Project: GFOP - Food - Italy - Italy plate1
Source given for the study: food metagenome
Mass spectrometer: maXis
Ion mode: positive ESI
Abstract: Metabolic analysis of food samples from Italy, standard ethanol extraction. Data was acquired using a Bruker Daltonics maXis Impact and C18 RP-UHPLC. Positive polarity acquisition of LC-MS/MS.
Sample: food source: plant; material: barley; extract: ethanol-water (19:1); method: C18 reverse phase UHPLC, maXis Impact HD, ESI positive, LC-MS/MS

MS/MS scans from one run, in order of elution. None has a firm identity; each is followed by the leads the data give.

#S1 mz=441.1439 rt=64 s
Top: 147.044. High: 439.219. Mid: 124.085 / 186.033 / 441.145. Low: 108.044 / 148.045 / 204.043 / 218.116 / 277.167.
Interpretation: Tentatively Cc1cc(C)nc(NS(=O)(=O)c2ccc(NC3OC(CO)C(O)C(O)C3O)cc2)n1 (C18H24N4O7S, [M+H]+). A better scan would help confirm this. Confidence 0.70.
Possible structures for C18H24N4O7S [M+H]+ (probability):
- Cc1cc(C)nc(NS(=O)(=O)c2ccc(NC3OC(CO)C(O)C(O)C3O)cc2)n1 70%
- something else 30%
Fragment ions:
- 108.044 = C6H6NO+
- 147.044 = C9H7O2+
- 186.033 = C6H8N3O2S+
- 441.145 = C18H25N4O7S+ (precursor)

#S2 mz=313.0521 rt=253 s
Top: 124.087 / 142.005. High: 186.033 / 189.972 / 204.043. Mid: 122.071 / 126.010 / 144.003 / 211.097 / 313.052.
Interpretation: Tentatively Cc1cc(C)nc(NS(=O)(=O)c2ccc(N)c(Cl)c2)n1 (C12H13ClN4O2S, [M+H]+). Confidence 0.65.
Possible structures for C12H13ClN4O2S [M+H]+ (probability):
- Cc1cc(C)nc(NS(=O)(=O)c2ccc(N)c(Cl)c2)n1 65%
- Cc1cc(C)nc(NS(=O)(=O)c2ccc(N)cc2Cl)n1 5%
- something else 30%
Fragment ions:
- 122.071 = C6H8N3+ (C6H6ClNO2S lost)
- 124.087 = C6H10N3+ (C6H4ClNO2S lost)
- 126.010 = C6H5ClN+ (C6H9N3O2S lost)
- 142.005 = C6H5ClNO+ (C6H9N3OS lost)
- 186.033 = C6H8N3O2S+ (C6H6ClN lost)
- 189.972 = C6H5ClNO2S+ (C6H9N3 lost)
- 211.097 = C12H11N4+ (H3ClO2S lost)
- 313.052 = C12H14ClN4O2S+ (precursor)

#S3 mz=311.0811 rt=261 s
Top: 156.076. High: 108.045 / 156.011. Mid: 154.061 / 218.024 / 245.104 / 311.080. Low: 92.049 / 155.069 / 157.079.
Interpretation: Likely Sulfadimethoxine, COc1cc(NS(=O)(=O)c2ccc(N)cc2)nc(OC)n1 (C12H14N4O4S, [M+H]+). Likely class: Benzene and substituted derivatives. Confidence 0.79.
Possible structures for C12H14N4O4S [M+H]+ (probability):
- Sulfadimethoxine, COc1cc(NS(=O)(=O)c2ccc(N)cc2)nc(OC)n1 79%
- sulphamoprine, COc1cc(OC)nc(NS(=O)(=O)c2ccc(N)cc2)n1 9%
- Sulfadoxine, COc1ncnc(NS(=O)(=O)c2ccc(N)cc2)c1OC 5%
- something else 7%
Fragment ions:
- 92.049 = C6H6N+ (*c1ccc(N)cc1)
- 108.045 = C6H6NO+
- 154.061 = C6H8N3O2+ (*Nc1cc(OC)nc(OC)n1)
- 156.011 = C6H6NO2S+ (*S(=O)(=O)c1ccc(N)cc1)
- 156.076 = C6H10N3O2+ (*Nc1cc(OC)nc(OC)n1)
- 218.024 = C6H8N3O4S+ (*S(=O)(=O)Nc1cc(OC)nc(OC)n1)
- 245.104 = C12H13N4O2+ (H2O2S lost)
- 311.080 = C12H15N4O4S+ (precursor)

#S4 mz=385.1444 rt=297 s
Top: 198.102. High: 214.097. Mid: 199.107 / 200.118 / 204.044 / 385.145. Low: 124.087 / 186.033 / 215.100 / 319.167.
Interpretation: Likely formula C18H20N6O2S ([M+H]+, ion C18H21N6O2S+).

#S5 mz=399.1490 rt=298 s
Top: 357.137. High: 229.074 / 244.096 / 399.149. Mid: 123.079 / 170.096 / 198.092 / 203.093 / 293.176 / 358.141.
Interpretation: Likely formula C20H22N4O3S ([M+H]+, ion C20H23N4O3S+). Confidence 0.80.
Possible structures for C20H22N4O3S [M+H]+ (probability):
- CC(=O)c1cc(C)n(-c2ccc(S(=O)(=O)Nc3nc(C)cc(C)n3)cc2)c1C (in silico) 17%
- something else 83%
Fragment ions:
- 123.079 = C6H9N3+•
- 170.096 = C12H12N+
- 198.092 = C13H12NO+
- 203.093 = C10H11N4O+ (C10H12O2S lost)
- 229.074 = C13H11NO3+•
- 244.096 = C14H14NO3+ (C6H9N3S lost)
- 293.176 = C18H21N4+ (C2H2O3S lost)
- 357.137 = C18H21N4O2S+ (C2H2O lost)
- 399.149 = C20H23N4O3S+ (precursor)

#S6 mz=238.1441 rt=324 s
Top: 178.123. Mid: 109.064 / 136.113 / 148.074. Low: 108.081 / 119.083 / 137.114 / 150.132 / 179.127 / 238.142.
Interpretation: Likely formula C13H19NO3 ([M+H]+, ion C13H20NO3+). A better scan would help confirm this. Confidence 0.83.
Fragment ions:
- 108.081 = C7H10N+ (C6H10O3 lost)
- 109.064 = C7H9O+ (C6H11NO2 lost)
- 178.123 = C11H16NO+ (C2H4O2 lost)
- 238.142 = C13H20NO3+ (precursor)

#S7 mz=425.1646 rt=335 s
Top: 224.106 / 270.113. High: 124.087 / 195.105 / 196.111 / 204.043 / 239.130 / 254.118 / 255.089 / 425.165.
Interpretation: Formula candidates: C22H25N4O3S+, score 0.25. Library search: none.

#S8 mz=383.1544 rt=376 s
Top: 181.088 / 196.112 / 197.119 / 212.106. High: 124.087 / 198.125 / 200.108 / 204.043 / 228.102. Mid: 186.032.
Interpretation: Best ion formula, uncertain: C20H23N4O2S+. Likely class: Benzene and substituted derivatives. Confidence 0.78.
Fragment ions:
- 124.087 = C6H10N3+
- 197.119 = C14H15N+•
- 200.108 = C13H14NO+ (C7H9N3OS lost)
- 228.102 = C14H14NO2+ (C6H9N3S lost)

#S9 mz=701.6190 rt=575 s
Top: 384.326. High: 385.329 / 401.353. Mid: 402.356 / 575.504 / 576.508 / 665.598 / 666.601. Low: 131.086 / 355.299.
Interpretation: Best ion formula, uncertain: C44H81N2O4+. Confidence 0.67.
Possible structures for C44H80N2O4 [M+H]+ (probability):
- CCCCCCC(O)CCCCCCCCCCC(=O)NCc1cccc(CNC(=O)CCCCCCCCCCC(O)CCCCCC)c1 28%
- CCCCCCC(O)CCCCCCCCCCC(=O)NCc1ccc(CNC(=O)CCCCCCCCCCC(O)CCCCCC)cc1 17%
- CCCCCCCC(O)CCCCCCCCCC(=O)NCc1cccc(CNC(=O)CCCCCCCCCC(O)CCCCCCC)c1 3%
- something else 52%
Fragment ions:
- 131.086 = C10H11+
- 355.299 = C25H39O+
- 384.326 = C26H42NO+
- 401.353 = C26H45N2O+
- 575.504 = C37H67O4+ (C7H14N2 lost)
- 665.598 = C44H77N2O2+ (2 H2O lost)

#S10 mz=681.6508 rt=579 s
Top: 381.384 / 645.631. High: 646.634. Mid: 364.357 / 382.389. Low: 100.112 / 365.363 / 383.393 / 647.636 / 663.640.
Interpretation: Tentatively CCCCCCC(O)CCCCCCCCCCC(=O)NCCCCCCNC(=O)CCCCCCCCCCC(O)CCCCCC or a related isomer (C42H84N2O4, [M+H]+). Confidence 0.51.
Possible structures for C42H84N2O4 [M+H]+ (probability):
- CCCCCCC(O)CCCCCCCCCCC(=O)NCCCCCCNC(=O)CCCCCCCCCCC(O)CCCCCC 51%
- CCCCCCCCC(O)CCCCCCCCC(=O)NCCCCCCNC(=O)CCCCCCCCC(O)CCCCCCCC 4%
- something else 45%
Fragment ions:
- 100.112 = C6H14N+
- 364.357 = C24H46NO+
- 381.384 = C24H49N2O+
- 645.631 = C42H81N2O2+ (2 H2O lost)
- 663.640 = C42H83N2O3+ (H2O lost)

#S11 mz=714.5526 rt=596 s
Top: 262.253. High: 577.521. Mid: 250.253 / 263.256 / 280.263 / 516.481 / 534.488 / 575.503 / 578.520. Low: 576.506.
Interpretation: A weak lead: HexCer 34:2;O3, C40H75NO9, [M+H]+. Confidence 0.52.
Fragment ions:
- 250.253 = C17H32N+
- 262.253 = C18H32N+
- 280.263 = C18H34NO+
- 516.481 = C34H62NO2+ (C6H14O7 lost)
- 534.488 = C34H64NO3+ (C6H12O6 lost)
- 575.503 = C37H67O4+ (C3H9NO5 lost)
- 577.521 = C37H69O4+ (C3H7NO5 lost)

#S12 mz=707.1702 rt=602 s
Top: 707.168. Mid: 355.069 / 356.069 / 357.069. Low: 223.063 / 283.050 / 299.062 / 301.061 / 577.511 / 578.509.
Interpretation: Reads as siloxane background ion. A better scan would help confirm this. Confidence 0.93.

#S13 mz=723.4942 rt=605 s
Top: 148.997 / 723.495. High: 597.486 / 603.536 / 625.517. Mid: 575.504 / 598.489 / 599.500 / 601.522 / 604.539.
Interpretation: Tentatively CCCCCC=CCC=CCCCCCCCC(=O)OCC(COP(=O)(O)OCC)OC(=O)CCCCCCCCCCCCCCC or a related isomer (C39H73O8P, [M+Na]+). Confidence 0.51.
Possible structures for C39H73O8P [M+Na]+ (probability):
- 1-palmitoyl-2-linoleoyl-glycero-3-phosphoethanol, CCCCCC=CCC=CCCCCCCCC(=O)OC(COC(=O)CCCCCCCCCCCCCCC)COP(=O)(O)OCC 23%
- CCCCCC=CCC=CCCCCCCCC(=O)OCC(COP(=O)(O)OCC)OC(=O)CCCCCCCCCCCCCCC 11%
- CCCCCC=CCC=CCCCCCCCC(=O)OC(COC(=O)C(C)CCCCCCCCCCCCC)COP(=O)(O)OCC 8%
- CCCCC=CCC=CCCCCCCCC(=O)OC(COC(=O)CCCCCCCCCCCCCCCC)COP(=O)(O)OCC 4%
- CCCCCCC=CCC=CCCCCCCCC(=O)OC(COC(=O)CCCCCCCCCCCCCC)COP(=O)(O)OCC 3%
- something else 51%
Fragment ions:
- 148.997 = C2H7NaO4P+
- 599.500 = C37H68NaO4+ (C2H5O4P lost)
- 603.536 = C37H72NaO4+ (C2HO4P lost)
- 625.517 = C39H70NaO4+ (H3PO4 lost)
- 723.495 = C39H73NaO8P+ (precursor)

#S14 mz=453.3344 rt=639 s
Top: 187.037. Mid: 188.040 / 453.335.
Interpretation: Best ion formula, uncertain: C28H46NaO3+. Confidence 0.58.
Possible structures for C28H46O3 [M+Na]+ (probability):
- Cc1c(O)cc2c(c1C=O)OC(C)(CCCC(C)CCCC(C)CCCC(C)C)CC2 11%
- Cc1cc(O)c(C=O)c2c1OC(C)(CCCC(C)CCCC(C)CCCC(C)C)CC2 10%
- CC(=O)c1c(O)ccc2c1OC(C)(CCCC(C)CCCC(C)CCCC(C)C)CC2 6%
- CC(=O)c1cc2c(cc1O)OC(C)(CCCC(C)CCCC(C)CCCC(C)C)CC2 4%
- something else 69%
Fragment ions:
- 187.037 = C9H8NaO3+
- 453.335 = C28H46NaO3+ (precursor)

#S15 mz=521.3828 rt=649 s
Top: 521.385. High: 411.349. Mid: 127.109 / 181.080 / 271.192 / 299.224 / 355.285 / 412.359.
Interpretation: Likely formula C29H54O6 ([M+Na]+, ion C29H54NaO6+). A better scan would help confirm this. Confidence 0.92.
Fragment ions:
- 299.224 = C17H31O4+
- 355.285 = C21H39O4+ (C8H15NaO2 lost)
- 411.349 = C25H47O4+ (C4H7NaO2 lost)
- 521.385 = C29H54NaO6+ (precursor)

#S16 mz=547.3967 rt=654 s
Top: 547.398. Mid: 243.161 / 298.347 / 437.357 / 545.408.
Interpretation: Composition C31H56NaO6+; not identified further. A better scan would help confirm this.

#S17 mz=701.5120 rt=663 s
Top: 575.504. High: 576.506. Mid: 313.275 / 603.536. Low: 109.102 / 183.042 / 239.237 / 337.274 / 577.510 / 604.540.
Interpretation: Tentatively CCCCCC=CCC=CCCCCCCCC(=O)OCC(COP(=O)(O)OCC)OC(=O)CCCCCCCCCCCCCCC or a related isomer (C39H73O8P, [M+H]+). Likely class: Glycerophospholipids. Confidence 0.53.
Possible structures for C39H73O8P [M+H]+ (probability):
- 1-palmitoyl-2-linoleoyl-glycero-3-phosphoethanol, CCCCCC=CCC=CCCCCCCCC(=O)OC(COC(=O)CCCCCCCCCCCCCCC)COP(=O)(O)OCC 30%
- CCCCCC=CCC=CCCCCCCCC(=O)OCC(COP(=O)(O)OCC)OC(=O)CCCCCCCCCCCCCCC 14%
- CCCCCC=CCC=CCCCCCCCCCC(=O)OC(COC(=O)CCCCCCCCCCCCC)COP(=O)(O)OCC 4%
- CCCCCCCC=CCCCCCCCC(=O)OCC(COP(=O)(O)OCC)OC(=O)CCCCCCCC=CCCCCCCC 3%
- something else 49%
Fragment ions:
- 109.102 = C8H13+
- 183.042 = C5H12O5P+
- 239.237 = C16H31O+
- 313.275 = C19H37O3+
- 337.274 = C21H37O3+
- 575.504 = C37H67O4+ (C2H7O4P lost)
- 603.536 = C39H71O4+ (H3PO4 lost)

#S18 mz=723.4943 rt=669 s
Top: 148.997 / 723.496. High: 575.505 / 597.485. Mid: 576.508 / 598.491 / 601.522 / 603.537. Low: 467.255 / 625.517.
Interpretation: Tentatively CCCCCC=CCC=CCCCCCCCC(=O)OCC(COP(=O)(O)OCC)OC(=O)CCCCCCCCCCCCCCC or a related isomer (C39H73O8P, [M+Na]+). Confidence 0.53.
Possible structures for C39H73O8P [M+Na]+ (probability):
- 1-palmitoyl-2-linoleoyl-glycero-3-phosphoethanol, CCCCCC=CCC=CCCCCCCCC(=O)OC(COC(=O)CCCCCCCCCCCCCCC)COP(=O)(O)OCC 30%
- CCCCCC=CCC=CCCCCCCCC(=O)OCC(COP(=O)(O)OCC)OC(=O)CCCCCCCCCCCCCCC 20%
- CCCCCC=CCC=CCCCCCCCC(=O)OC(COC(=O)C(C)CCCCCCCCCCCCC)COP(=O)(O)OCC 4%
- something else 46%
Fragment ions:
- 148.997 = C2H7NaO4P+
- 467.255 = C23H41NaO6P+
- 575.505 = C37H67O4+ (C2H6NaO4P lost)
- 598.491 = C37H67NaO4+•
- 625.517 = C39H70NaO4+ (H3PO4 lost)

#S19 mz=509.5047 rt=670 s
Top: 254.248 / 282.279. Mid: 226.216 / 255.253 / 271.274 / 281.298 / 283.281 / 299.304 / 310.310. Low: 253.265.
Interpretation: Tentatively N-[2-(tetradecanoylamino)ethyl]hexadecanamide, CCCCCCCCCCCCCCCC(=O)NCCNC(=O)CCCCCCCCCCCCC or a related isomer (C32H64N2O2, [M+H]+). Confidence 0.50.
Possible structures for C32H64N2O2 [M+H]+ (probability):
- N-[2-(tetradecanoylamino)ethyl]hexadecanamide, CCCCCCCCCCCCCCCC(=O)NCCNC(=O)CCCCCCCCCCCCC 50%
- something else 50%
Fragment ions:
- 226.216 = C14H28NO+
- 253.265 = C16H33N2+
- 254.248 = C16H32NO+
- 271.274 = C16H35N2O+
- 282.279 = C18H36NO+
- 299.304 = C18H39N2O+
- 310.310 = C20H40NO+ (C12H25NO lost)

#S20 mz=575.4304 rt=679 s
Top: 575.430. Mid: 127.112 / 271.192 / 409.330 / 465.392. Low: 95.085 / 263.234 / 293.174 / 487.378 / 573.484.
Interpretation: Likely formula C33H60O6 ([M+Na]+, ion C33H60NaO6+). Likely class: Glycerolipids. A better scan would help confirm this. Confidence 0.89.
Fragment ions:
- 95.085 = C7H11+
- 127.112 = C8H15O+
- 263.234 = C16H32NaO+
- 271.192 = C15H27O4+
- 575.430 = C33H60NaO6+ (precursor)

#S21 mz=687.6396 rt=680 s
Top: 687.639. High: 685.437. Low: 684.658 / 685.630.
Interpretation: Composition C42H84N2NaO3+; not identified further. This ion alone may not settle the call.

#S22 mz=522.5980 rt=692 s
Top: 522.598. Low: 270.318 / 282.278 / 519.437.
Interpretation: Composition C36H76N+; not identified further.

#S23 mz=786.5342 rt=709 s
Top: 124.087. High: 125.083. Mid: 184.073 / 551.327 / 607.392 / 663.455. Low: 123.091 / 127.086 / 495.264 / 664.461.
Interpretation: Low-mass fragments fit 124.087 C6H10N3+, 123.091 C7H11N2+. No formula scored well. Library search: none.

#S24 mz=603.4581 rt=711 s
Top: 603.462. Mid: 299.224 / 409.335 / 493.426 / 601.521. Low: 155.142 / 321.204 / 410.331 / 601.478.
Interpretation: Best ion formula, uncertain: C35H64NaO6+. A better scan would help confirm this.

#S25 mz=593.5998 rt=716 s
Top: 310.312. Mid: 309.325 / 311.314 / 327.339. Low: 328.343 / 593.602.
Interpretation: [M+H]+ of C38H76N2O2; probably CCCCCCCCCCCCCCCCCC(=O)NCCNC(=O)CCCCCCCCCCCCCCCCC or a near isomer. Confidence 0.75.
Possible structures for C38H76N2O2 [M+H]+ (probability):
- CCCCCCCCCCCCCCCCCC(=O)NCCNC(=O)CCCCCCCCCCCCCCCCC 75%
- something else 25%
Fragment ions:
- 309.325 = C20H41N2+
- 310.312 = C20H40NO+
- 327.339 = C20H43N2O+
- 593.602 = C38H77N2O2+ (precursor)

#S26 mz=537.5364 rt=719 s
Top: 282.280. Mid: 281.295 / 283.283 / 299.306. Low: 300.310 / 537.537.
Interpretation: Tentatively N-[2-(hexadecanoylamino)ethyl]hexadecanamide, CCCCCCCCCCCCCCCC(=O)NCCNC(=O)CCCCCCCCCCCCCCC or a related isomer (C34H68N2O2, [M+H]+). Confidence 0.68.
Possible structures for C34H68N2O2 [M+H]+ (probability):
- N-[2-(hexadecanoylamino)ethyl]hexadecanamide, CCCCCCCCCCCCCCCC(=O)NCCNC(=O)CCCCCCCCCCCCCCC 68%
- something else 32%
Fragment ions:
- 281.295 = C18H37N2+
- 282.280 = C18H36NO+
- 299.306 = C18H39N2O+
- 537.537 = C34H69N2O2+ (precursor)

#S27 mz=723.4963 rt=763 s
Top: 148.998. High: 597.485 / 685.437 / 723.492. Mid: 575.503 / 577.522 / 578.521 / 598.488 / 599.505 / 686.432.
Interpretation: Tentatively CCCCCC=CCC=CCCCCCCCC(=O)OCC(COP(=O)(O)OCC)OC(=O)CCCCCCCCCCCCCCC or a related isomer (C39H73O8P, [M+Na]+). Confidence 0.52.
Possible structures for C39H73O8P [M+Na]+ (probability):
- 1-palmitoyl-2-linoleoyl-glycero-3-phosphoethanol, CCCCCC=CCC=CCCCCCCCC(=O)OC(COC(=O)CCCCCCCCCCCCCCC)COP(=O)(O)OCC 30%
- CCCCCC=CCC=CCCCCCCCC(=O)OCC(COP(=O)(O)OCC)OC(=O)CCCCCCCCCCCCCCC 20%
- CCCCCC=CCC=CCCCCCCCC(=O)OC(COC(=O)C(C)CCCCCCCCCCCCC)COP(=O)(O)OCC 4%
- something else 46%
Fragment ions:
- 148.998 = C2H7NaO4P+
- 577.522 = C37H69O4+ (C2H4NaO4P lost)
- 723.492 = C39H73NaO8P+ (precursor)

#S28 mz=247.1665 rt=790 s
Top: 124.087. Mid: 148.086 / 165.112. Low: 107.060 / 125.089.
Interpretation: Best ion formula, uncertain: C12H19N6+. Confidence 0.74.
Fragment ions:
- 107.060 = C6H7N2+ (C6H12N4 lost)
- 124.087 = C6H10N3+ (C6H9N3 lost)
- 148.086 = C8H10N3+ (C4H9N3 lost)

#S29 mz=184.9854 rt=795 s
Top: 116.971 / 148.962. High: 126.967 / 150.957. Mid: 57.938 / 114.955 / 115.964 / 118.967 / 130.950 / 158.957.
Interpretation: Reads as inorganic or metal-containing ion. Confidence 0.80.
